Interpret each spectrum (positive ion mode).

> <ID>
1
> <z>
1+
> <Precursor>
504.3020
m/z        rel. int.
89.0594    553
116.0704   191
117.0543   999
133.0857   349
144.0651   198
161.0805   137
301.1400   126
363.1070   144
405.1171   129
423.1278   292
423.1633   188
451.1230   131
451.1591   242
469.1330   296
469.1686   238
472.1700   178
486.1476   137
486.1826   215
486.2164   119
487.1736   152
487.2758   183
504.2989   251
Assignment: Ion formula probably C21H46NO12+. A better scan would help confirm this. tR 4.4 min.

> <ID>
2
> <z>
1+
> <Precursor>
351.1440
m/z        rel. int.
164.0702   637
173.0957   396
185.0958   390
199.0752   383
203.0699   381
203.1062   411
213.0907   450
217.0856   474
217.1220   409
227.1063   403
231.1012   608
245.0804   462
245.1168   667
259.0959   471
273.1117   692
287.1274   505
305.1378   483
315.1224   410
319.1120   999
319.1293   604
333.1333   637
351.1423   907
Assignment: Ion C18H23O7+, likely [M+H]+ of C18H22O7; structure open. Estimated probability 0.88. tR 4.7 min.
Annotated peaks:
  173.0957 C12H13O+
  185.0958 C13H13O+
  199.0752 C13H11O2+
  203.0699 C12H11O3+
  203.1062 C13H15O2+
  213.0907 C14H13O2+
  217.0856 C13H13O3+
  217.1220 C14H17O2+
  227.1063 C15H15O2+
  231.1012 C14H15O3+
  245.0804 C14H13O4+
  245.1168 C15H17O3+
  259.0959 C15H15O4+
  273.1117 C16H17O4+
  287.1274 C17H19O4+
  305.1378 C17H21O5+
  315.1224 C18H19O5+
  333.1333 C18H21O6+
  351.1423 precursor

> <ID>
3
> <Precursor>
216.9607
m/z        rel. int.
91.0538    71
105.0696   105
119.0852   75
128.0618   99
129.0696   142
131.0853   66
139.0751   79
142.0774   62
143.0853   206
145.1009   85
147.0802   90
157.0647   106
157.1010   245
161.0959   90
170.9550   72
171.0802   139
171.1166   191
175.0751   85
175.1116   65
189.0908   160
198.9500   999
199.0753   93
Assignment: Ion C6H6BrN2O2+, likely [M+H]+ of C6H5BrN2O2; structure open. tR 4.4 min.

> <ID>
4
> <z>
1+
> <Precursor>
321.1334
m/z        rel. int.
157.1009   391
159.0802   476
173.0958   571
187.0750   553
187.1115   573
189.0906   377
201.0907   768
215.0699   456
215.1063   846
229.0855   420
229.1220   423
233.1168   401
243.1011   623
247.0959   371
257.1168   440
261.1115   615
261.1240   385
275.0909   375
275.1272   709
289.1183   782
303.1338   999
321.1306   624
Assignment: Ion C17H21O6+, likely [M+H]+ of C17H20O6; structure open. Estimated probability 0.94. tR 4.7 min.
Annotated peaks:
  157.1009 C12H13+
  159.0802 C11H11O+
  173.0958 C12H13O+
  187.0750 C12H11O2+
  187.1115 C13H15O+
  189.0906 C12H13O2+
  201.0907 C13H13O2+
  215.0699 C13H11O3+
  215.1063 C14H15O2+
  229.0855 C14H13O3+
  229.1220 C15H17O2+
  233.1168 C14H17O3+
  243.1011 C15H15O3+
  247.0959 C14H15O4+
  257.1168 C16H17O3+
  261.1115 C15H17O4+
  275.0909 C15H15O5+
  275.1272 C16H19O4+
  321.1306 precursor

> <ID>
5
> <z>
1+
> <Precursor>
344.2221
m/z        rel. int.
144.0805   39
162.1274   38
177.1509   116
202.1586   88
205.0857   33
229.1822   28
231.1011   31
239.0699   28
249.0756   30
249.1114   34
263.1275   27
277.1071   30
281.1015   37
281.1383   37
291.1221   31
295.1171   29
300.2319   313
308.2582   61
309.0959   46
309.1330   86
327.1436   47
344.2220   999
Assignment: Ion formula probably C21H30NO3+. Estimated probability 0.84. tR 4.7 min.
Annotated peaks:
  144.0805 C10H10N+
  162.1274 C11H16N+
  177.1509 C12H19N+•
  202.1586 C14H20N+
  205.0857 C12H13O3+
  231.1011 C14H15O3+
  300.2319 C20H30NO+
  344.2220 precursor

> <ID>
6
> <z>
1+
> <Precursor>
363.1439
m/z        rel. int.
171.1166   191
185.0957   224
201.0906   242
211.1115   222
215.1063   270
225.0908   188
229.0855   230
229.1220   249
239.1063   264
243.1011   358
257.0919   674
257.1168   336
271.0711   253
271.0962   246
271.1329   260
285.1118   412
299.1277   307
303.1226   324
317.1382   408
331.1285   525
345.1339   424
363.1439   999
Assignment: Ion C19H23O7+, likely [M+H]+ of C19H22O7; structure open. Estimated probability 0.95. tR 4.9 min.
Annotated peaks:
  171.1166 C13H15+
  185.0957 C13H13O+
  201.0906 C13H13O2+
  211.1115 C15H15O+
  215.1063 C14H15O2+
  225.0908 C15H13O2+
  229.0855 C14H13O3+
  229.1220 C15H17O2+
  239.1063 C16H15O2+
  243.1011 C15H15O3+
  257.1168 C16H17O3+
  271.0962 C16H15O4+
  271.1329 C17H19O3+
  285.1118 C17H17O4+
  299.1277 C18H19O4+
  303.1226 C17H19O5+
  317.1382 C18H21O5+
  363.1439 precursor

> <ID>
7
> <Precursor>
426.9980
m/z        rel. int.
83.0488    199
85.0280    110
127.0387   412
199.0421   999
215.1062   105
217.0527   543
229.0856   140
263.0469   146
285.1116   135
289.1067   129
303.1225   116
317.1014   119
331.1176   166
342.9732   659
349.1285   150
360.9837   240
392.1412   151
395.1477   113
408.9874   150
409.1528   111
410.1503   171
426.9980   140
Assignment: Neutral losses: H2O to 408.9874. By mass alone: 127.0387 C6H7O3+, 85.0280 C4H5O2+, 83.0488 C5H7O+. No formula scored well. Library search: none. tR 4.8 min.

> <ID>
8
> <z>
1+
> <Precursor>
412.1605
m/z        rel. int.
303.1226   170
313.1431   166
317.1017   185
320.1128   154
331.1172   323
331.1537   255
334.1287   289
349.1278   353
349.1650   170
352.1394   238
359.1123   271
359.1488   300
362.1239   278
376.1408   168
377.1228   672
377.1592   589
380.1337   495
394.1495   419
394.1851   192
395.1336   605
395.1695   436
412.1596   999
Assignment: Ion formula probably C19H26NO9+. Estimated probability 0.76. tR 4.5 min.
Annotated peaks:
  303.1226 C17H19O5+
  317.1017 C17H17O6+
  320.1128 C16H18NO6+
  331.1172 C18H19O6+
  334.1287 C17H20NO6+
  349.1278 C18H21O7+
  359.1123 C19H19O7+
  377.1228 C19H21O8+
  380.1337 C18H22NO8+
  394.1495 C19H24NO8+
  395.1336 C19H23O9+
  412.1596 precursor

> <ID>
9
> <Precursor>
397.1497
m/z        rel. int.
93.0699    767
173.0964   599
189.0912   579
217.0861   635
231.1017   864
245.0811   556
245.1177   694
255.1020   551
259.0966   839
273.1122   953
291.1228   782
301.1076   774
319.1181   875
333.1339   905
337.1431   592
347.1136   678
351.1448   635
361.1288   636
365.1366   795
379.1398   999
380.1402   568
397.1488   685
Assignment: Ion C19H25O9+, likely [M+H]+ of C19H24O9; structure open. Estimated probability 0.90. tR 4.7 min.
Annotated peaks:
  93.0699 C7H9+
  173.0964 C12H13O+
  189.0912 C12H13O2+
  217.0861 C13H13O3+
  231.1017 C14H15O3+
  245.0811 C14H13O4+
  259.0966 C15H15O4+
  273.1122 C16H17O4+
  291.1228 C16H19O5+
  397.1488 precursor

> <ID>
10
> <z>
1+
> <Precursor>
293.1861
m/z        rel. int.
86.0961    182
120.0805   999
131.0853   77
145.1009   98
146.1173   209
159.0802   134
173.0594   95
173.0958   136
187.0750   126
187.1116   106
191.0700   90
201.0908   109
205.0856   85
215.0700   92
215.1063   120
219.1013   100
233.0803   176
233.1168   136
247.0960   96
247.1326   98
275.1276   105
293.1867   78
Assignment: Tentatively COC(=O)C(CC(C)C)NC(=O)C(N)Cc1ccccc1 or a related isomer (C16H24N2O3, [M+H]+). Likely class: Carboxylic acids and derivatives. Estimated probability 0.51. tR 4.8 min.
Annotated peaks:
  86.0961 C5H12N+
  120.0805 C8H10N+
  131.0853 C10H11+
  145.1009 C11H13+
  146.1173 C7H16NO2+
  159.0802 C11H11O+
  173.0958 C12H13O+
  187.1116 C13H15O+
  191.0700 C11H11O3+
  201.0908 C13H13O2+
  205.0856 C12H13O3+
  215.1063 C14H15O2+
  219.1013 C13H15O3+
  233.1168 C14H17O3+
  247.1326 C15H19O3+
  293.1867 precursor
Possible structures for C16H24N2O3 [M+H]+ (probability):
  COC(=O)C(CC(C)C)NC(=O)C(N)Cc1ccccc1 (36%)
  something else (64%)

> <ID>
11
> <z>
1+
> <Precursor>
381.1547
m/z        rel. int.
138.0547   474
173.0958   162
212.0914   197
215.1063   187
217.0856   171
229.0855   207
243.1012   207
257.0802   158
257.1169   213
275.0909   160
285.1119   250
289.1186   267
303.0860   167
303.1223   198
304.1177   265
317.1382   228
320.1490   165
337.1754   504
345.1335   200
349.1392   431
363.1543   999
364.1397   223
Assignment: Ion C19H25O8+, likely [M+H]+ of C19H24O8; structure open. Estimated probability 0.89. tR 4.7 min.
Annotated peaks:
  173.0958 C12H13O+
  215.1063 C14H15O2+
  217.0856 C13H13O3+
  229.0855 C14H13O3+
  243.1012 C15H15O3+
  257.1169 C16H17O3+
  275.0909 C15H15O5+
  285.1119 C17H17O4+
  303.0860 C16H15O6+
  303.1223 C17H19O5+
  317.1382 C18H21O5+

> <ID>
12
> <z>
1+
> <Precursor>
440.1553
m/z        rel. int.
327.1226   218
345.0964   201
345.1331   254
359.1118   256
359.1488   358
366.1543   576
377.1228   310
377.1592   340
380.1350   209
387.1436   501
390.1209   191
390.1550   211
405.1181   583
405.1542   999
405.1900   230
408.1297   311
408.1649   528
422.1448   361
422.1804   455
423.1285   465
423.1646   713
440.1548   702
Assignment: Ion formula probably C20H26NO10+. tR 4.7 min.

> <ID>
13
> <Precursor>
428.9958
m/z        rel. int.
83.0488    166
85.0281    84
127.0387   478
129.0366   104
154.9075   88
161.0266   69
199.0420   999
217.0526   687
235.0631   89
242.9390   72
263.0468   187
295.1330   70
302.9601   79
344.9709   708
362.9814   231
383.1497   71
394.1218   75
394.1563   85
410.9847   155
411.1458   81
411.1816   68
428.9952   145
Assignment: Neutral losses: H2O to 410.9847. By mass alone: 127.0387 C6H7O3+, 85.0281 C4H5O2+, 83.0488 C5H7O+. No formula scored well. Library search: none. tR 4.8 min.

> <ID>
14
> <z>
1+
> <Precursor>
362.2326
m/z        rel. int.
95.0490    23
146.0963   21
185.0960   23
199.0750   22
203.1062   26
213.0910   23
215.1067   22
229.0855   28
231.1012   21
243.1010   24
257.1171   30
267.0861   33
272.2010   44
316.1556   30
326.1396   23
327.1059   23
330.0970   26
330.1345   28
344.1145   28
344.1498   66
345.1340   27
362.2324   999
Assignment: Ion formula probably C21H32NO4+. A better scan would help confirm this. tR 4.6 min.

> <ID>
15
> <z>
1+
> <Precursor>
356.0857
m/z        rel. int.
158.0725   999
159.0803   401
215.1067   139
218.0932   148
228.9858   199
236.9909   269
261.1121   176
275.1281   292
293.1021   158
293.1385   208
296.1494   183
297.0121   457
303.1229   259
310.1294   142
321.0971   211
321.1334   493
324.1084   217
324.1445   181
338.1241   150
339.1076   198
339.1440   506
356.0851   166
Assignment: Probably not a sample metabolite as such: calcium adduct ion, CaC10H22NO10+. Estimated probability 0.64. tR 4.7 min.

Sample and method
Instrument: Orbitrap Fusion Lumos
Sample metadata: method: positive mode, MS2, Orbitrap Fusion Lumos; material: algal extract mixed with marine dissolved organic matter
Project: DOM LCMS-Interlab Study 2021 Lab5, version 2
